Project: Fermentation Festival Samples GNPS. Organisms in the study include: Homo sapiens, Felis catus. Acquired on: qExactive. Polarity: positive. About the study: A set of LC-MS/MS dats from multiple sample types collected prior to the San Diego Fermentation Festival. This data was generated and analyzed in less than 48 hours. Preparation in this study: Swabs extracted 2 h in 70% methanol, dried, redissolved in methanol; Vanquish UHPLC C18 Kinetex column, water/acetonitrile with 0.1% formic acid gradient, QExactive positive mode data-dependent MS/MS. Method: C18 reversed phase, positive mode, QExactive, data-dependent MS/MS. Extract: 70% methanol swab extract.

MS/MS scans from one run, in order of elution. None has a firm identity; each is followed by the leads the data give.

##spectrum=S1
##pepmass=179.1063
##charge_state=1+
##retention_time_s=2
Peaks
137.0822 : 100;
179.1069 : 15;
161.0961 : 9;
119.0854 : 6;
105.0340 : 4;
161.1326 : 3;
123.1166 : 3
By mass alone: 119.0854 C9H11+. No formula scored well. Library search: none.

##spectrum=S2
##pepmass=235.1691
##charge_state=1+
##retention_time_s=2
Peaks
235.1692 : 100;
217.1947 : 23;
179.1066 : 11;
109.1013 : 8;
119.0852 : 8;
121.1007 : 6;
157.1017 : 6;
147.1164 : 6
By mass alone: 147.1164 C11H15+, 121.1007 C9H13+, 119.0852 C9H11+, 109.1013 C8H13+. No formula scored well. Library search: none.

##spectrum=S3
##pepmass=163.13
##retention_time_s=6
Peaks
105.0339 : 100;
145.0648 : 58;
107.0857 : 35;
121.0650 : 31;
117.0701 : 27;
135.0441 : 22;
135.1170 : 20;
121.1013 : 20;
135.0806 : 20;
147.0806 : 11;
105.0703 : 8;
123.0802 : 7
No formula scored well. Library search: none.

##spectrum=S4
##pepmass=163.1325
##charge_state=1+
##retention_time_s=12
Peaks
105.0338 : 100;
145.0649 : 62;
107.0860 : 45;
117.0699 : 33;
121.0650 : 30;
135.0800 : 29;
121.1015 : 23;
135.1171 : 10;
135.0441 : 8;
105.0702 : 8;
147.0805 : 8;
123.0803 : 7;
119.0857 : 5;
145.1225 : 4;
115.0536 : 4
No formula scored well. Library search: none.

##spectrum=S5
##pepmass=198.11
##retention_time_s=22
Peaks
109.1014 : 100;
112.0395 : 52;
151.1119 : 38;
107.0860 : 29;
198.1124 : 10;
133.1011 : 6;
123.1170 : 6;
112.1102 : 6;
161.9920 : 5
No formula scored well. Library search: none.

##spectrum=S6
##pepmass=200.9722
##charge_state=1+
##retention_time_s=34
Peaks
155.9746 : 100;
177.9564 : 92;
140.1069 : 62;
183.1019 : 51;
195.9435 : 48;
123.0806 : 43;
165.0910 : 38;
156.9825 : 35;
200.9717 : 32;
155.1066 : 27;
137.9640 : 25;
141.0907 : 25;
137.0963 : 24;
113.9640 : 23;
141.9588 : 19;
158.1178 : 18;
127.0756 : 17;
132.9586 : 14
Likely inorganic or metal-containing ion. This scan alone may not settle the call. Estimated probability 0.78.

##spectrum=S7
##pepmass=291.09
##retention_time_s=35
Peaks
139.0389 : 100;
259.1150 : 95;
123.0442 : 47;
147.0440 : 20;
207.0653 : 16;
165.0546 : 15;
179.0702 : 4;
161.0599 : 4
By mass alone: 139.0389 C7H7O3+, 123.0442 C7H7O2+. No formula scored well. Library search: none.

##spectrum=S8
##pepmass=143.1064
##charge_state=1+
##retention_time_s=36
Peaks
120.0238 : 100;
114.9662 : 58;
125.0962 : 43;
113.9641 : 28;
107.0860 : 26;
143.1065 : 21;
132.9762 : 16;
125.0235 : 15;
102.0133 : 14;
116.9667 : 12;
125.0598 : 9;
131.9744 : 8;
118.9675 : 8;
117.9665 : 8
By mass alone: 125.0962 C8H13O+. No formula scored well. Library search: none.

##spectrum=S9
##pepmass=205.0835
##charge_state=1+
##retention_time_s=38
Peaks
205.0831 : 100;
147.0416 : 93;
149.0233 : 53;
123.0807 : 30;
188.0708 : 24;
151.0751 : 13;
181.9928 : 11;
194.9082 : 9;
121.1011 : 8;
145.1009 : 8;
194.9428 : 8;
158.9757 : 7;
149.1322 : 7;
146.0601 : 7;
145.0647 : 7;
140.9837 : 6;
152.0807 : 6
By mass alone: 123.0807 C8H11O+, 121.1011 C9H13+. No formula scored well. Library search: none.

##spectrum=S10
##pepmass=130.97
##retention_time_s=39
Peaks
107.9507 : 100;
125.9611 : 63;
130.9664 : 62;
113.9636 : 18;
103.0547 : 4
Likely inorganic or metal-containing ion. Estimated probability 0.80.

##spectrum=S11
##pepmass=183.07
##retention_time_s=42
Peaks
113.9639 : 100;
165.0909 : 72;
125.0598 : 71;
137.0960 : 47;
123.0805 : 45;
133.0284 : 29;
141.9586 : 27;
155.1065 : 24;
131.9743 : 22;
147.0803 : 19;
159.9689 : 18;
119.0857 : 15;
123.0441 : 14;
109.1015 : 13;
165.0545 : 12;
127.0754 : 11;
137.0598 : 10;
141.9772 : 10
By mass alone: 137.0960 C9H13O+, 123.0805 C8H11O+, 119.0857 C9H11+, 109.1015 C8H13+. No formula scored well. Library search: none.

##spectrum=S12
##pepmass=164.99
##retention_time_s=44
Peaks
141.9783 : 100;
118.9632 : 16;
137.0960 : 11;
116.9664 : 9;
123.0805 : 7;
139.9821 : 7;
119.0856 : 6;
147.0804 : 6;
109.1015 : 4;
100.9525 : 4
No formula scored well. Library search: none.

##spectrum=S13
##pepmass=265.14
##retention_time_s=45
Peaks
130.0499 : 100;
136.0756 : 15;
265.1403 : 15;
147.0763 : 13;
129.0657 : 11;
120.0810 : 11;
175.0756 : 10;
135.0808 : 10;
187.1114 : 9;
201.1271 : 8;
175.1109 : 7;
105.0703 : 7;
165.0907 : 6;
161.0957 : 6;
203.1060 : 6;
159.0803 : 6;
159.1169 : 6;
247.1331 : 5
By mass alone: 147.0763 C5H11N2O3+, 130.0499 C5H8NO3+, 129.0657 C5H9N2O2+. No formula scored well. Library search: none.

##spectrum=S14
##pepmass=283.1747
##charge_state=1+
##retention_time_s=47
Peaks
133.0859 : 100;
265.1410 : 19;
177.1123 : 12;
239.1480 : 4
By mass alone: 133.0859 C6H13O3+. Commonly read as 133.0859 (polyethylene glycol unit), though other structures fit. No formula scored well. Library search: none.

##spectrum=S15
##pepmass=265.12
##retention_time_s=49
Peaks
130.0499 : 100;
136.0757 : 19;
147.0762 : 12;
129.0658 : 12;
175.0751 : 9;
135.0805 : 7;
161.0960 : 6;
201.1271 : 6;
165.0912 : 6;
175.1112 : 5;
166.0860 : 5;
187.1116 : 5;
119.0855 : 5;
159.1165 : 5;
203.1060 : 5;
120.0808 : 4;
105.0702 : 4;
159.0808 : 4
By mass alone: 147.0762 C5H11N2O3+, 136.0757 C8H10NO+, 135.0805 C9H11O+, 130.0499 C5H8NO3+, 129.0658 C5H9N2O2+. Commonly read as 136.0757 (tyrosine immonium), though other structures fit. No formula scored well. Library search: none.

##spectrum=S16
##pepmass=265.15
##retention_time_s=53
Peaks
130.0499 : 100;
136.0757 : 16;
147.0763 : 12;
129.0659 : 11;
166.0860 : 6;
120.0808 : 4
By mass alone: 147.0763 C5H11N2O3+, 130.0499 C5H8NO3+, 129.0659 C5H9N2O2+. No formula scored well. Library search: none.

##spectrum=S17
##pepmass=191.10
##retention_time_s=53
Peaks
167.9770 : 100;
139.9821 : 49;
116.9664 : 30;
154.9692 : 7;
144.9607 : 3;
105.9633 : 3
Likely inorganic or metal-containing ion. Estimated probability 0.80.

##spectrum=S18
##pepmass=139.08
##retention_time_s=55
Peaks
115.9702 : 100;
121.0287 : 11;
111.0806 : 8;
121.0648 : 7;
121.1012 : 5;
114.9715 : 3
No formula scored well. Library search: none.

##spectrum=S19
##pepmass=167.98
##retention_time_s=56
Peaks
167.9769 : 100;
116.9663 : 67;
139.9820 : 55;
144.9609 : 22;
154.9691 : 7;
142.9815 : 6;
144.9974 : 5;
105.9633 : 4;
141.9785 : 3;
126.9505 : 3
Likely inorganic or metal-containing ion. Estimated probability 0.80.

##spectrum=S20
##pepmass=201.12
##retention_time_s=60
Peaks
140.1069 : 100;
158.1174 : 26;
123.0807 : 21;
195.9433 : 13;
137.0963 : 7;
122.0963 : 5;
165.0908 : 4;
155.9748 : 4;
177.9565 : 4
By mass alone: 140.1069 C8H14NO+. No formula scored well. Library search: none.

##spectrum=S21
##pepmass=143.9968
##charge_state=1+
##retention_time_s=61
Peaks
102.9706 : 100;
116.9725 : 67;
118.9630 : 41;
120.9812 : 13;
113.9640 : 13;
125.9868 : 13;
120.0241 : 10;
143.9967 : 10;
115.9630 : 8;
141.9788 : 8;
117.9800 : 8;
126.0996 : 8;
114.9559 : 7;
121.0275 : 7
Likely inorganic or metal-containing ion. Estimated probability 0.65.

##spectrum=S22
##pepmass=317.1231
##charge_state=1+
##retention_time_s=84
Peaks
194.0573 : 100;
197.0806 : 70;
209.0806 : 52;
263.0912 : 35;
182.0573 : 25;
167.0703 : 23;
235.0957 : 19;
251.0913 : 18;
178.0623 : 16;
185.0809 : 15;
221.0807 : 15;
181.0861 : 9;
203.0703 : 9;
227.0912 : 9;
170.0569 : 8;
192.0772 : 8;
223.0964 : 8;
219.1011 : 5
No formula scored well. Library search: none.

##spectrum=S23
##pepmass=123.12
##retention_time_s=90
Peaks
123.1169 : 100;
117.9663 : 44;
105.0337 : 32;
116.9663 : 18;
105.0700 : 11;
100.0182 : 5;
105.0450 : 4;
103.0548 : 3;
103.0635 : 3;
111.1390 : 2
No formula scored well. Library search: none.

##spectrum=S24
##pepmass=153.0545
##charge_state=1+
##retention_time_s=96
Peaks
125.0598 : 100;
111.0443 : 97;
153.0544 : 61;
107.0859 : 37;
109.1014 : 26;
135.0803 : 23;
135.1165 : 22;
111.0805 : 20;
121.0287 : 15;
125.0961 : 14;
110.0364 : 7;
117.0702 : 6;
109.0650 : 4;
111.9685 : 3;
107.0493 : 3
By mass alone: 125.0598 C7H9O2+, 111.0443 C6H7O2+. No formula scored well. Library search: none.

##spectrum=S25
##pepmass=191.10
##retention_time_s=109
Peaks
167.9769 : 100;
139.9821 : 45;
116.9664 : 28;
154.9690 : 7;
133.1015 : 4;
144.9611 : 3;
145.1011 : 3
Likely inorganic or metal-containing ion. Estimated probability 0.80.
